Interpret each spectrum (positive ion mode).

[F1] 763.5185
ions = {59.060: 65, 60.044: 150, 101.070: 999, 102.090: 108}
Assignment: Fragments with one fitting formula: 101.070 C4H9N2O+, 60.044 C2H6NO+, 59.060 C2H7N2+. No formula scored well. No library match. Eluted at 672 s.

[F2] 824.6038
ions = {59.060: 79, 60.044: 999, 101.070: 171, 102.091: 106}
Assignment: Fragments with one fitting formula: 101.070 C4H9N2O+, 60.044 C2H6NO+, 59.060 C2H7N2+. No formula scored well. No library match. Eluted at 671 s.

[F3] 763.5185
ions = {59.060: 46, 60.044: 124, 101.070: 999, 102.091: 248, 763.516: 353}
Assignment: Fragments with one fitting formula: 101.070 C4H9N2O+, 60.044 C2H6NO+. No formula scored well. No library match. Eluted at 667 s.

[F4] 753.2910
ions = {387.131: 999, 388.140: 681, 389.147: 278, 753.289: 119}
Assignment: Ranked ion formulas (unconfirmed): C38H45N2O14+ 0.10. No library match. Eluted at 661 s.

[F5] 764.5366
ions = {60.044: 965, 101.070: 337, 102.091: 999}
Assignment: Fragments with one fitting formula: 101.070 C4H9N2O+, 60.044 C2H6NO+. No formula scored well. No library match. Eluted at 669 s.

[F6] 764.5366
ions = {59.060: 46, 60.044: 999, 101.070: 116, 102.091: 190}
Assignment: Fragments with one fitting formula: 101.070 C4H9N2O+, 60.044 C2H6NO+. No formula scored well. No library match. Eluted at 667 s.

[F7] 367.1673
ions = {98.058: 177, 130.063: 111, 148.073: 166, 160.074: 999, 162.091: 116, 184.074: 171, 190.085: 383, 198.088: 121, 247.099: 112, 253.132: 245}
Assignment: Tentative composition C21H23N2O4+. Eluted at 663 s.
Peak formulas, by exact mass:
  253.132 = C16H17N2O+ (loss of C5H6O3)
  247.099 = C17H13NO+•
  198.088 = C10H14O4+•
  190.085 = C11H12NO2+ (loss of C10H11NO2)
  184.074 = C12H10NO+ (loss of C9H13NO3)
  162.091 = C10H12NO+

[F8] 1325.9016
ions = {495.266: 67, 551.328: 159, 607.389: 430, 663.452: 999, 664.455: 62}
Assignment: Composition C84H127O8P2+; not identified further. This ion alone may not settle the call. Some main peaks are unassigned, so the spectrum may be mixed. Eluted at 669 s.

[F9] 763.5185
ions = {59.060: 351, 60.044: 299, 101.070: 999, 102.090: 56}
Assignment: Fragments with one fitting formula: 101.070 C4H9N2O+, 60.044 C2H6NO+, 59.060 C2H7N2+. No formula scored well. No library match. Eluted at 672 s.

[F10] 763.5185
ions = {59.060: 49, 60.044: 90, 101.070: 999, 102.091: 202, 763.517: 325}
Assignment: Fragments with one fitting formula: 101.070 C4H9N2O+, 60.044 C2H6NO+. No formula scored well. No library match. Eluted at 672 s.

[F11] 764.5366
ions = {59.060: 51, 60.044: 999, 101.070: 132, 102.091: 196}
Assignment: Fragments with one fitting formula: 101.070 C4H9N2O+, 60.044 C2H6NO+, 59.060 C2H7N2+. No formula scored well. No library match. Eluted at 669 s.

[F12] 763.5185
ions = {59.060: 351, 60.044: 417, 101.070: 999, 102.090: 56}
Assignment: Fragments with one fitting formula: 101.070 C4H9N2O+, 60.044 C2H6NO+, 59.060 C2H7N2+. No formula scored well. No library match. Eluted at 669 s.

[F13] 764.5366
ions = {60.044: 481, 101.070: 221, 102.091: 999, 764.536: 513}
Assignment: Fragments with one fitting formula: 101.070 C4H9N2O+, 60.044 C2H6NO+. No formula scored well. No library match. Eluted at 669 s.

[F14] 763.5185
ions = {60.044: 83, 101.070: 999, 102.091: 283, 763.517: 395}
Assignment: Fragments with one fitting formula: 101.070 C4H9N2O+, 60.044 C2H6NO+. No formula scored well. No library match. Eluted at 669 s.

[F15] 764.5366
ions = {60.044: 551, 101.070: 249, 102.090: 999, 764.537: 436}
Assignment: Fragments with one fitting formula: 101.070 C4H9N2O+, 60.044 C2H6NO+. No formula scored well. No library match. Eluted at 664 s.

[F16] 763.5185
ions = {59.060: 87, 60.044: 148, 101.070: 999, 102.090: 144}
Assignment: Fragments with one fitting formula: 101.070 C4H9N2O+, 60.044 C2H6NO+, 59.060 C2H7N2+. No formula scored well. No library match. Eluted at 669 s.

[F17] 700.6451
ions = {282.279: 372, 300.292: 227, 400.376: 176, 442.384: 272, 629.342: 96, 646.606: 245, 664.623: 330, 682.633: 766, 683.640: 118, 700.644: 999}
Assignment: Tentatively the lipid Cer 42:0;O5 (C42H85NO6, [M+H]+). Eluted at 665 s.
Peak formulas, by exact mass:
  700.644 = C42H86NO6+ (precursor)
  682.633 = C42H84NO5+ (loss of H2O)
  664.623 = C42H82NO4+ (loss of 2 H2O)
  400.376 = C24H50NO3+
  282.279 = C18H36NO+

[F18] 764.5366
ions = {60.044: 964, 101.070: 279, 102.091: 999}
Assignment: Fragments with one fitting formula: 101.070 C4H9N2O+, 60.044 C2H6NO+. No formula scored well. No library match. Eluted at 667 s.

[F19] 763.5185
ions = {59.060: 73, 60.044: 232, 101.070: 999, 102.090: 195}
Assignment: Fragments with one fitting formula: 101.070 C4H9N2O+, 60.044 C2H6NO+, 59.060 C2H7N2+. No formula scored well. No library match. Eluted at 667 s.

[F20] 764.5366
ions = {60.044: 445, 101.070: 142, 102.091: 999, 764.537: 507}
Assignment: Fragments with one fitting formula: 101.070 C4H9N2O+, 60.044 C2H6NO+. No formula scored well. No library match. Eluted at 667 s.

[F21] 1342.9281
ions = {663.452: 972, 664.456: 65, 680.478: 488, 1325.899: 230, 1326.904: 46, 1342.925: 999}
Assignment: Composition C84H130NO8P2+; not identified further. This ion alone may not settle the call. Some main peaks are unassigned, so the spectrum may be mixed. Eluted at 668 s.

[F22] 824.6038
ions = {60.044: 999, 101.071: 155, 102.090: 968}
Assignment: Fragments with one fitting formula: 101.071 C4H9N2O+, 60.044 C2H6NO+. No formula scored well. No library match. Eluted at 670 s.

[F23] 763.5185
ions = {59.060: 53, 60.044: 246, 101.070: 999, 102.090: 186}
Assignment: Fragments with one fitting formula: 101.070 C4H9N2O+, 60.044 C2H6NO+, 59.060 C2H7N2+. No formula scored well. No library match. Eluted at 665 s.

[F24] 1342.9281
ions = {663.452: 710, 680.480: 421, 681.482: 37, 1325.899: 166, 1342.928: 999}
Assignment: Composition C84H130NO8P2+; not identified further. This ion alone may not settle the call. Eluted at 666 s.

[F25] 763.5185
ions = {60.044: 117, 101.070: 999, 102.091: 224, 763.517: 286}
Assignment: Fragments with one fitting formula: 101.070 C4H9N2O+, 60.044 C2H6NO+. No formula scored well. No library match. Eluted at 665 s.

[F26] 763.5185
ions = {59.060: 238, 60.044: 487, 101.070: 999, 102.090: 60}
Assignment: Fragments with one fitting formula: 101.070 C4H9N2O+, 60.044 C2H6NO+, 59.060 C2H7N2+. No formula scored well. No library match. Eluted at 665 s.

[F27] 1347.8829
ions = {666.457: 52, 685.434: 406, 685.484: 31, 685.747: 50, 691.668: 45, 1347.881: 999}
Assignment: Tentative composition C84H126NaO8P2+. This ion alone may not settle the call. Eluted at 671 s.

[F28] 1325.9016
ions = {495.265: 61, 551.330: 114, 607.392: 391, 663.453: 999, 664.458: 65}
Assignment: Composition C84H127O8P2+; not identified further. This ion alone may not settle the call. Some main peaks are unassigned, so the spectrum may be mixed. Eluted at 666 s.

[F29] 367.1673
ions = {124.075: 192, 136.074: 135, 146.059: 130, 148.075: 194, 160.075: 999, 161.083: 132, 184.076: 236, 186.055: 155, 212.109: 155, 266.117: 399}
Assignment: C21H23N2O4+; most likely C21H22N2O4 as [M+H]+. No structure assigned. Eluted at 661 s.
Chance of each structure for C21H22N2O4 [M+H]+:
  CC(=O)C1=COCC2C1CC1N(C=O)C2CC12C(=O)N(C)c1ccccc12 (0.06)
  COc1ccc2c3c(n(C)c2c1)C1CC2C(C=O)=COCC2C(C3=O)N1C (0.05)
  none of these (0.89)
Peak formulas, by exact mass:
  266.117 = C17H16NO2+ (loss of C4H7NO2)
  186.055 = C11H8NO2+ (loss of C10H15NO2)
  184.076 = C12H10NO+ (loss of C9H13NO3)
  161.083 = C10H11NO+•
  160.075 = C10H10NO+
  148.075 = C9H10NO+
  146.059 = C9H8NO+
  124.075 = C7H10NO+

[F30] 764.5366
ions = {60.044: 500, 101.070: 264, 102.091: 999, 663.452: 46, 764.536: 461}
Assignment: Fragments with one fitting formula: 101.070 C4H9N2O+, 60.044 C2H6NO+. No formula scored well. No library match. Eluted at 671 s.

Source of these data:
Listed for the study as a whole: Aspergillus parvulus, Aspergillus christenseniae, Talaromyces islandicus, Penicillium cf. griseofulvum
Mass spectrometer: 6545 Q-TOF LC/MS
Study: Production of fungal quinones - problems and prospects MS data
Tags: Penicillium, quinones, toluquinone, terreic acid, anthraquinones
